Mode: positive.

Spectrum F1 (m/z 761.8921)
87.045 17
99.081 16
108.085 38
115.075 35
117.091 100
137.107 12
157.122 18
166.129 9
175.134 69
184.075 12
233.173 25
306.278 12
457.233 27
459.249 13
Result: By mass alone: 157.122 C9H17O2+, 117.091 C6H13O2+, 115.075 C6H11O2+. It comes off at 663 s.

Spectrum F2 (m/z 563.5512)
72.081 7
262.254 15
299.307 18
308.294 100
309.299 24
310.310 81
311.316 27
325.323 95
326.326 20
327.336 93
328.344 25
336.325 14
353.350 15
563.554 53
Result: Main product ions: 336.325 C22H42NO+, 327.336 C20H43N2O+, 310.310 C20H40NO+, 308.294 C20H38NO+. Likely formula C36H70N2O2 ([M+H]+, ion C36H71N2O2+). It comes off at 666 s.
Candidates for C36H70N2O2 [M+H]+, with the chance of each: CCCCCCC=CCCCCCCCC(=O)NCCCCNC(=O)CCCCCCCCCCCCCCC (in silico) 0.14 | N-[2-(hexadecanoylamino)ethyl]octadec-9-enamide, CCCCCCCCC=CCCCCCCCC(=O)NCCNC(=O)CCCCCCCCCCCCCCC 0.08 | CCCCCCCCC=CCCCCCCCC(=O)NCCCCNC(=O)CCCCCCCCCCCCC (in silico) 0.06 | not listed 0.72

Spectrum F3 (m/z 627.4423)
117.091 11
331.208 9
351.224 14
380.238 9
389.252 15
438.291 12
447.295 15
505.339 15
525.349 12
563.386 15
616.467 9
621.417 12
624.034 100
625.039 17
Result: By mass alone: 117.091 C6H13O2+. It comes off at 667 s.

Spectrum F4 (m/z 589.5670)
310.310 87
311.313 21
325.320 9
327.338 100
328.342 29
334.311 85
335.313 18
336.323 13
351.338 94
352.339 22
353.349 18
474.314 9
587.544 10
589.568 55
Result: Assigned ions: 351.338 C22H43N2O+, 334.311 C22H40NO+, 325.320 C20H41N2O+, 310.310 C20H40NO+. Likely formula C38H72N2O2 ([M+H]+, ion C38H73N2O2+). Likely class: Fatty Acyls. It comes off at 672 s.
Candidates for C38H72N2O2 [M+H]+, with the chance of each: CCCCCC=CCC=CCCCCCCCC(=O)NCCCCNC(=O)CCCCCCCCCCCCCCC (in silico) 0.19 | not listed 0.81

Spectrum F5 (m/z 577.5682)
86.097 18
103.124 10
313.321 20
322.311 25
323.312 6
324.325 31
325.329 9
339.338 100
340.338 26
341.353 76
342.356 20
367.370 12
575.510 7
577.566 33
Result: Peaks explained: 341.353 C21H45N2O+, 339.338 C21H43N2O+. Likely formula C37H72N2O2 ([M+H]+, ion C37H73N2O2+). It comes off at 674 s.
Candidates for C37H72N2O2 [M+H]+, with the chance of each: CCCCCCC=CCCCCCCCC(=O)NCCCCCNC(=O)CCCCCCCCCCCCCCC (in silico) 0.21 | not listed 0.79

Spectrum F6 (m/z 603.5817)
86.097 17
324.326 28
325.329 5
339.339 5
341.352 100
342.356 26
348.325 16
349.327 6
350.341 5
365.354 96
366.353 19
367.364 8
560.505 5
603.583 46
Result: By mass alone: 86.097 C5H12N+. Often a marker: 86.097 (leucine or isoleucine immonium); isomers are possible. Candidate ion formulas, none certain: C39H75N2O2+ (56% of fragment height). It comes off at 681 s.

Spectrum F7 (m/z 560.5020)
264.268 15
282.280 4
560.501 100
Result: Probably Cer 34:1;O2, C34H67NO3, as [M+Na]+. This ion alone may not settle the call. It comes off at 684 s.

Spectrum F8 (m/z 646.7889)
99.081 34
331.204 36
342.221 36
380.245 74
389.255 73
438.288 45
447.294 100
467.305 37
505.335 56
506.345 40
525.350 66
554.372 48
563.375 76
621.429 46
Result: By mass alone: 99.081 C6H11O+. It comes off at 684 s.

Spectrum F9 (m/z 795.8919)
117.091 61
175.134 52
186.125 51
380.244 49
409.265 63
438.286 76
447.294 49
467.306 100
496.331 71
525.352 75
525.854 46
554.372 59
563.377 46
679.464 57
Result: By mass alone: 117.091 C6H13O2+. It comes off at 685 s.

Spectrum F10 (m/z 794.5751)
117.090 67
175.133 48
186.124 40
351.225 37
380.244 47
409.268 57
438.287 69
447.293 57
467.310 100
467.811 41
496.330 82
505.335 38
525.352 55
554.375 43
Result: Unknown. It comes off at 688 s.

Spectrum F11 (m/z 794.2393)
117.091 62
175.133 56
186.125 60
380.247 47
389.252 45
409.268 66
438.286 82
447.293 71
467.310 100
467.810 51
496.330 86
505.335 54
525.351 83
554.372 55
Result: By mass alone: 117.091 C6H13O2+. It comes off at 689 s.

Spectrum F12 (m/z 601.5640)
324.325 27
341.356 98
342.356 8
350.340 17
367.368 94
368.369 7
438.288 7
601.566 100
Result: Likely formula C37H74N2O2 ([M+Na]+, ion C37H74N2NaO2+). This ion alone may not settle the call. It comes off at 717 s.

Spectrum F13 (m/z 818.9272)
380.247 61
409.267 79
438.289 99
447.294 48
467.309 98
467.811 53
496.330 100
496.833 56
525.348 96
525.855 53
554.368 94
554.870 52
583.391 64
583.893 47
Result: No confident match or formula. It comes off at 730 s.

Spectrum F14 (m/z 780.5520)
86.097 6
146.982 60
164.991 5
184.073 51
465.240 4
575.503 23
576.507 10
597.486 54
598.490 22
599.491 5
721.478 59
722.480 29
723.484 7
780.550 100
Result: Precursor loses C3H9N to 721.478. Main product ions: 721.478 C39H71NaO8P+, 575.503 C37H67O4+, 146.982 C2H5NaO4P+. Likely formula C42H80NO8P ([M+Na]+, ion C42H80NNaO8P+). Likely class: Glycerophospholipids. It comes off at 789 s.

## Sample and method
Source given for the study: food metagenome
Acquired on: maXis
Preparation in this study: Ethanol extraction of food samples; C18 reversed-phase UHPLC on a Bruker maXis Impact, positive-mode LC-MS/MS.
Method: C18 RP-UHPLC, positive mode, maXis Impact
Extract: ethanol
Material: chicken 16lbs healthy adult original zoo #50
Food group: Other_meats_based_zoo
Title: GFOP - Food - Plate15 grain
